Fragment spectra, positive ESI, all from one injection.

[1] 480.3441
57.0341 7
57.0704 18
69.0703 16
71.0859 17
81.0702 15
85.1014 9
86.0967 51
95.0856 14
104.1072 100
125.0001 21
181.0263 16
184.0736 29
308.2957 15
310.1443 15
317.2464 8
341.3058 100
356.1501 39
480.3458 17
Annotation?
Probably LPC O-16:1, C24H50NO6P, as [M+H]+. Estimated probability 0.74. Retention time: 325 s.
Peak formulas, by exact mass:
  57.0341: C3H5O+
  57.0704: C4H9+
  69.0703: C5H9+
  71.0859: C5H11+
  81.0702: C6H9+
  85.1014: C6H13+
  86.0967: C5H12N+
  95.0856: C7H11+
  104.1072: C5H14NO+
  125.0001: C2H6O4P+
  181.0263: C5H10O5P+
  184.0736: C5H15NO4P+
  308.2957: C20H38NO+
  341.3058: C21H41O3+
  480.3458: C24H51NO6P+ precursor

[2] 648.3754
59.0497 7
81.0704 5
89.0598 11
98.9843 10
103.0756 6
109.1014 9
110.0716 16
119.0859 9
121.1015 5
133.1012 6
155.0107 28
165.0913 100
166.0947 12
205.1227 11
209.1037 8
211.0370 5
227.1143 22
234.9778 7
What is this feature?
Tentative composition C33H55NNaO10+. Another ion of the same compound would help confirm this. Estimated probability 0.75. Retention time: 328 s.
Peak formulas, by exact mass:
  59.0497: C3H7O+
  81.0704: C6H9+
  89.0598: C4H9O2+
  103.0756: C5H11O2+
  109.1014: C8H13+
  119.0859: C9H11+
  121.1015: C9H13+
  133.1012: C10H13+
  165.0913: C10H13O2+
  205.1227: C13H17O2+
  211.0370: C11H8NaO3+

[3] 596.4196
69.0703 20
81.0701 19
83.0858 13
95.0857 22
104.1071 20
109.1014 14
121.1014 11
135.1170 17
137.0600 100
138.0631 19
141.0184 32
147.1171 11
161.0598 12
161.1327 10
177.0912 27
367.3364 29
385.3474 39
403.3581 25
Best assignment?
Formula candidates: C30H62NO8S+ 0.09. Small ions: 161.1327 C12H17+, 147.1171 C11H15+, 141.0184 C6H5O4+, 137.0600 C8H9O2+, 135.1170 C10H15+, 121.1014 C9H13+, 109.1014 C8H13+, 104.1071 C5H14NO+, 95.0857 C7H11+, 83.0858 C6H11+, 81.0701 C6H9+, 69.0703 C5H9+. Commonly read as 104.1071 (choline), though other structures fit. Retention time: 333 s.

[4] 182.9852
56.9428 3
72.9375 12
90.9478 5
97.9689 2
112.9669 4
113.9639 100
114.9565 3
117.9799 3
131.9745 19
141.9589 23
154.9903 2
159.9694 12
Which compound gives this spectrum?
Likely inorganic or metal-containing ion. Estimated probability 0.80. Retention time: 334 s.

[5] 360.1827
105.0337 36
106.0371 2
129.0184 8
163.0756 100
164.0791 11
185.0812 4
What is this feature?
[M+NH4]+ of C20H22O5; best candidate, uncertain: Di(propylene glycol) dibenzoate, CC(COCC(C)OC(=O)c1ccccc1)OC(=O)c1ccccc1. Estimated probability 0.63. Retention time: 338 s.
Peak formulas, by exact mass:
  105.0337: C7H5O+
  129.0184: C5H5O4+
  163.0756: C10H11O2+
  185.0812: C9H13O4+
Chance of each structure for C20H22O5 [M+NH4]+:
  Di(propylene glycol) dibenzoate, CC(COCC(C)OC(=O)c1ccccc1)OC(=O)c1ccccc1: 0.63
  2-(2-benzoyloxypropoxy)propyl benzoate, CC(COC(=O)c1ccccc1)OCC(C)OC(=O)c1ccccc1: 0.14
  2-(1-benzoyloxypropan-2-yloxy)propyl benzoate, CC(COC(=O)c1ccccc1)OC(C)COC(=O)c1ccccc1: 0.06
  3-(3-benzoyloxypropoxy)propyl benzoate, O=C(OCCCOCCCOC(=O)c1ccccc1)c1ccccc1: 0.04
  something else: 0.13

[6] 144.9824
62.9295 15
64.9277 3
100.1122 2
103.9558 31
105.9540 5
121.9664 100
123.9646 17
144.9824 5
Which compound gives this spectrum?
Likely inorganic or metal-containing ion. Estimated probability 0.80. Retention time: 339 s.

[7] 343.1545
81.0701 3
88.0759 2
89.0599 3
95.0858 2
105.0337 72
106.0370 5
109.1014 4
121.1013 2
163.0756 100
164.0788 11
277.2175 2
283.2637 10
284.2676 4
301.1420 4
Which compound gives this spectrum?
[M+H]+ of C20H22O5; best candidate, uncertain: Di(propylene glycol) dibenzoate, CC(COCC(C)OC(=O)c1ccccc1)OC(=O)c1ccccc1. Estimated probability 0.59. Retention time: 339 s.
Peak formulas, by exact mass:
  105.0337: C7H5O+
  109.1014: C8H13+
  163.0756: C10H11O2+
Chance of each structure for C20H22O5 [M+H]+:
  Di(propylene glycol) dibenzoate, CC(COCC(C)OC(=O)c1ccccc1)OC(=O)c1ccccc1: 0.59
  2-(2-benzoyloxypropoxy)propyl benzoate, CC(COC(=O)c1ccccc1)OCC(C)OC(=O)c1ccccc1: 0.11
  3-(3-benzoyloxypropoxy)propyl benzoate, O=C(OCCCOCCCOC(=O)c1ccccc1)c1ccccc1: 0.10
  2-(1-benzoyloxypropan-2-yloxy)propyl benzoate, CC(COC(=O)c1ccccc1)OC(C)COC(=O)c1ccccc1: 0.09
  something else: 0.11

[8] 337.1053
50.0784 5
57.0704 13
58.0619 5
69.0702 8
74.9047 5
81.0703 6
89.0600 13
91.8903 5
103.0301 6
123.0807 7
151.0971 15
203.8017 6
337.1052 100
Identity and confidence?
Tentative composition C18H18NaO5+. A better scan would help confirm this. Estimated probability 0.69. Retention time: 341 s.
Peak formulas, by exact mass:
  57.0704: C4H9+
  69.0702: C5H9+
  81.0703: C6H9+
  123.0807: C8H11O+
  337.1052: C18H18NaO5+ precursor

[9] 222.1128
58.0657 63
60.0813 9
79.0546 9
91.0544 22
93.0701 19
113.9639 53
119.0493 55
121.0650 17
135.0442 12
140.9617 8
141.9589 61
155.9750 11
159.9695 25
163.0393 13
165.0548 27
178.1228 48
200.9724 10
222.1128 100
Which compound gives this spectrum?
Tentative composition C12H16NO3+. Estimated probability 0.85. Retention time: 343 s.
Peak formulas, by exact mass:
  58.0657: C3H8N+
  60.0813: C3H10N+
  79.0546: C6H7+
  91.0544: C7H7+
  93.0701: C7H9+
  119.0493: C8H7O+
  121.0650: C8H9O+
  135.0442: C8H7O2+
  163.0393: C9H7O3+
  165.0548: C9H9O3+
  178.1228: C11H16NO+
  222.1128: C12H16NO3+ precursor

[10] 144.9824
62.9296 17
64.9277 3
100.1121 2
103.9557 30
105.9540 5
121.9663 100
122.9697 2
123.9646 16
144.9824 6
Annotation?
Likely inorganic or metal-containing ion. Estimated probability 0.80. Retention time: 350 s.

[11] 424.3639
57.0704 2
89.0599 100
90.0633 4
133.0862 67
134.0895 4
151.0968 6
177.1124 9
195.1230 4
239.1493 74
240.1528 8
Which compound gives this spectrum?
Likely Laureth-5, CCCCCCCCCCCCOCCOCCOCCOCCOCCO or a close isomer (C22H46O6, [M+NH4]+). Estimated probability 0.78. Retention time: 350 s.
Peak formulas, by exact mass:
  151.0968: C6H15O4+
  239.1493: C10H23O6+
Chance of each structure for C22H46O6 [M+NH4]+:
  Laureth-5, CCCCCCCCCCCCOCCOCCOCCOCCOCCO: 0.49
  CCCCCCCCCCC(C)OCCOCCOCCOCCOCCO: 0.17
  CCCCCCCCCC(CC)OCCOCCOCCOCCOCCO: 0.09
  CCCCCCCC(CCCC)OCCOCCOCCOCCOCCO: 0.04
  something else: 0.21

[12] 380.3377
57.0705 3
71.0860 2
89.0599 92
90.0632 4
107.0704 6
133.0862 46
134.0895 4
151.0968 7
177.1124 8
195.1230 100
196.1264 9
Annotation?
Tentatively 3,6,9,12-Tetraoxatetracosan-1-ol, CCCCCCCCCCCCOCCOCCOCCOCCO or a related isomer (C20H42O5, [M+NH4]+). Estimated probability 0.69. Retention time: 351 s.
Peak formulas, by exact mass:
  107.0704: C4H11O3+
  151.0968: C6H15O4+
  195.1230: C8H19O5+
Chance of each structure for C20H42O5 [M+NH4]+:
  3,6,9,12-Tetraoxatetracosan-1-ol, CCCCCCCCCCCCOCCOCCOCCOCCO: 0.69
  2-[2-[2-(2-dodecan-2-yloxyethoxy)ethoxy]ethoxy]ethanol, CCCCCCCCCCC(C)OCCOCCOCCOCCO: 0.09
  2-[2-[2-(2-dodecan-3-yloxyethoxy)ethoxy]ethoxy]ethanol, CCCCCCCCCC(CC)OCCOCCOCCOCCO: 0.06
  something else: 0.16

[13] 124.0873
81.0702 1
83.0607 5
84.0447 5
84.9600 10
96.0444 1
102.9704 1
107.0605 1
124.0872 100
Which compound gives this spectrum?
Tentative composition C6H10N3+. This spectrum alone may not be enough to confirm it. Retention time: 352 s.

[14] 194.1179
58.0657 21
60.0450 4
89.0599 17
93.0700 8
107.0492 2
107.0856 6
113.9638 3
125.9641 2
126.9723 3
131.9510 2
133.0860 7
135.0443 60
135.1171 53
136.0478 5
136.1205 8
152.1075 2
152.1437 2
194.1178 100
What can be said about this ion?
Tentative composition C11H16NO2+. Estimated probability 0.80. Retention time: 355 s.
Peak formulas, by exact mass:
  58.0657: C3H8N+
  60.0450: C2H6NO+
  93.0700: C7H9+
  107.0856: C8H11+
  135.0443: C8H7O2+
  135.1171: C10H15+
  194.1178: C11H16NO2+ precursor
Chance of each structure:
  (3-carboxyphenyl)methyl-trimethylazanium, C[N+](C)(C)Cc1cccc(C(=O)O)c1 as [M]+: 0.30
  (4-carboxyphenyl)methyl-trimethylazanium, C[N+](C)(C)Cc1ccc(C(=O)O)cc1 as [M]+: 0.17
  1,3-Benzodioxolylbutanamine, CCC(N)Cc1ccc2c(c1)OCO2 as [M+H]+: 0.07
  something else: 0.46

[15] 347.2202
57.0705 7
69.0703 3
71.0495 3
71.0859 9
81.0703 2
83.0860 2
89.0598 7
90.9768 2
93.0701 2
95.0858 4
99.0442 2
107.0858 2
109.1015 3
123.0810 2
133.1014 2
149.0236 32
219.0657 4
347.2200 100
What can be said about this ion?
Tentative composition C19H32NaO4+. A better scan would help confirm this. Retention time: 357 s.

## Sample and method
Organism or sample type: Mus musculus
Mass spectrometer: Q Exactive
This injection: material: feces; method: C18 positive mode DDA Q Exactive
Data set: Maternal Infant Mouse Antibiotics
Keywords: antibiotics, milk
Repository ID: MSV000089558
